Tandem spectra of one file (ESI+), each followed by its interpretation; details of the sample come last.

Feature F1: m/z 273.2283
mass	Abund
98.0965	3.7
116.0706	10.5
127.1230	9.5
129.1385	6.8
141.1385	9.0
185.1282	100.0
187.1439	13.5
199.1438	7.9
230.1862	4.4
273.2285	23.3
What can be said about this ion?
Likely formula C13H28N4O2 ([M+H]+, ion C13H29N4O2+). Confidence 0.70. Elutes at 14.9 min.
Peak formulas, by exact mass: 116.0706: C5H10NO2+ (C8H19N3 lost); 127.1230: C7H15N2+ (C6H14N2O2 lost); 129.1385: C7H17N2+ (C6H12N2O2 lost); 141.1385: C8H17N2+ (C5H12N2O2 lost); 185.1282: C9H17N2O2+ (C4H12N2 lost); 187.1439: C9H19N2O2+ (C4H10N2 lost); 199.1438: C10H19N2O2+ (C3H10N2 lost); 230.1862: C11H24N3O2+ (C2H5N lost); 273.2285: C13H29N4O2+ (precursor)

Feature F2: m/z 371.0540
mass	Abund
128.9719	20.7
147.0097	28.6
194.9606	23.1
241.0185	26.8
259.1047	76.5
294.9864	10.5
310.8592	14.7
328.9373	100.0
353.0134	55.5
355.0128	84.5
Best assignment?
Reads as metal adduct ion. This scan alone may not settle the call. Confidence 0.76. Elutes at 16.2 min.

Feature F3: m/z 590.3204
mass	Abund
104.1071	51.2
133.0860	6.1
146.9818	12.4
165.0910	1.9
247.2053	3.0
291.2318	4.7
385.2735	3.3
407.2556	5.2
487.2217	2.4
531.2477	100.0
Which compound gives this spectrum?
Probably LPC 22:6, C30H50NO7P, as [M+Na]+. Confidence 0.78. Elutes at 14.6 min.
Peak formulas, by exact mass: 104.1071: C5H14NO+; 146.9818: C2H5NaO4P+; 291.2318: C19H31O2+; 531.2477: C27H41NaO7P+ (C3H9N lost)

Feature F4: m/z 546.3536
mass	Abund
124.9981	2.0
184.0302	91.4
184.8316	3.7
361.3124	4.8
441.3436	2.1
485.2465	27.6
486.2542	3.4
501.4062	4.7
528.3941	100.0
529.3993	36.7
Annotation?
The ion is C28H53NO7P+. This scan alone may not settle the call. Much of the strong signal is not assigned to this ion. Elutes at 15.9 min.

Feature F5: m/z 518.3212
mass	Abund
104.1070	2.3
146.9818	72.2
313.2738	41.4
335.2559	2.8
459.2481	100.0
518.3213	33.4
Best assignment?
Likely formula C24H50NO7P ([M+Na]+, ion C24H50NNaO7P+). Likely class: Glycerophospholipids. Confidence 1.00. Elutes at 16.4 min.
Peak formulas, by exact mass: 146.9818: C2H5NaO4P+; 313.2738: C19H37O3+; 459.2481: C21H41NaO7P+ (C3H9N lost); 518.3213: C24H50NNaO7P+ (precursor)

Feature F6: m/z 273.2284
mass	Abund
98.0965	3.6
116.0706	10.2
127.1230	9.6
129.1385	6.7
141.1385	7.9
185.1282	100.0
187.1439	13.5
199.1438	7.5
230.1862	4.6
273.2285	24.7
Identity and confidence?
Likely formula C13H28N4O2 ([M+H]+, ion C13H29N4O2+). Confidence 0.70. Elutes at 16.0 min.
Peak formulas, by exact mass: 116.0706: C5H10NO2+ (C8H19N3 lost); 127.1230: C7H15N2+ (C6H14N2O2 lost); 129.1385: C7H17N2+ (C6H12N2O2 lost); 141.1385: C8H17N2+ (C5H12N2O2 lost); 185.1282: C9H17N2O2+ (C4H12N2 lost); 187.1439: C9H19N2O2+ (C4H10N2 lost); 199.1438: C10H19N2O2+ (C3H10N2 lost); 230.1862: C11H24N3O2+ (C2H5N lost); 273.2285: C13H29N4O2+ (precursor)

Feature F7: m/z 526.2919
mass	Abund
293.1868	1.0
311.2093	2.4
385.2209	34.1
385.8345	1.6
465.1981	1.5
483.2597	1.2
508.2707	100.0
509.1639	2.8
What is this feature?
Ion formula probably C30H36N7O2+. Much of the strong signal is not assigned to this ion. Elutes at 15.0 min.

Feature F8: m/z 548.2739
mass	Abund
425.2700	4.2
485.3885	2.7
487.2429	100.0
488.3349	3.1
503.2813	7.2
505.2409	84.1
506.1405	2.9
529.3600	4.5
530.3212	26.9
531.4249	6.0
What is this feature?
Ion formula probably C27H44NNaO7P+. This scan alone may not settle the call. Much of the strong signal is not assigned to this ion. Elutes at 14.9 min.

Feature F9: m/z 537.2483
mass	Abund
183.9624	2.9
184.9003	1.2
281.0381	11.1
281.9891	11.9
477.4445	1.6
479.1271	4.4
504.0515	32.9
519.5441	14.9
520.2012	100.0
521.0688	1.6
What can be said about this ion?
Reads as siloxane background ion. This scan alone may not settle the call. Confidence 0.93. Elutes at 15.1 min.

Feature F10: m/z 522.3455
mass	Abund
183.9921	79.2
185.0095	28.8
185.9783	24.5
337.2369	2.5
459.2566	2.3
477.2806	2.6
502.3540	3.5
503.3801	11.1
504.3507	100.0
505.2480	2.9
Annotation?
Ion formula probably C26H51NO7P+. What was isolated is the M+2 isotope of that ion. Elutes at 14.6 min.

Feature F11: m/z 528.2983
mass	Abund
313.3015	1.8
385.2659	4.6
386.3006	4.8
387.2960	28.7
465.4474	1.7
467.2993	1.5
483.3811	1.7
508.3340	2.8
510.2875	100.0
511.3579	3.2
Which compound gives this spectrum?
Losses from the precursor: H2O to 510.2875. Tentative formulas, best first: C27H46NO7S+ (71% of fragment height). The first would be C27H45NO7S as [M+H]+. Elutes at 15.0 min.

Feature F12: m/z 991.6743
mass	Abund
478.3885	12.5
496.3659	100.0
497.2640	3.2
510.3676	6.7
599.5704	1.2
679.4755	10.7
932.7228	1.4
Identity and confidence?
A weak lead: LPC 16:0, C24H50NO7P, [2M+H]+. Another ion of the same compound would help confirm this. Confidence 0.58. Elutes at 16.8 min.
Peak formulas, by exact mass: 478.3885: C29H52NO4+

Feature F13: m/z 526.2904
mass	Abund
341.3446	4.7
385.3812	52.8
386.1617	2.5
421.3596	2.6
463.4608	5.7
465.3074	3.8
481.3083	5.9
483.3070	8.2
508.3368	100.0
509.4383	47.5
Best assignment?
Ion formula probably C30H36N7O2+. Much of the strong signal is not assigned to this ion. Elutes at 16.2 min.

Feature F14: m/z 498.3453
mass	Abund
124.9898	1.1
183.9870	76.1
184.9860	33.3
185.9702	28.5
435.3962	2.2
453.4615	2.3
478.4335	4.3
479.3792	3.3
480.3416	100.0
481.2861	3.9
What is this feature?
Ion formula probably C24H51NO7P+. What was isolated is the M+2 isotope of that ion. Elutes at 16.5 min.

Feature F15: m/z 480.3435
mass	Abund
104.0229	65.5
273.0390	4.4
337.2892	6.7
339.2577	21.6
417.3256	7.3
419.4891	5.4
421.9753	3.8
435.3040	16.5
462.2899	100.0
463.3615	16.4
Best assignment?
Ion formula probably C24H51NO6P+. Much of the strong signal is not assigned to this ion. Elutes at 16.2 min.

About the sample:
Species: Mus musculus
Mass spectrometer: LTQ Orbitrap Velos Pro
Material: lung
Method: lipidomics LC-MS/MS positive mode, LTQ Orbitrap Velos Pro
Time: 7 days
Data set: Mouse lung lipidomics response to a wild type infectious clone of H7N9 Influenza virus and mutants
Tags: omics, lipidomics, H7N9
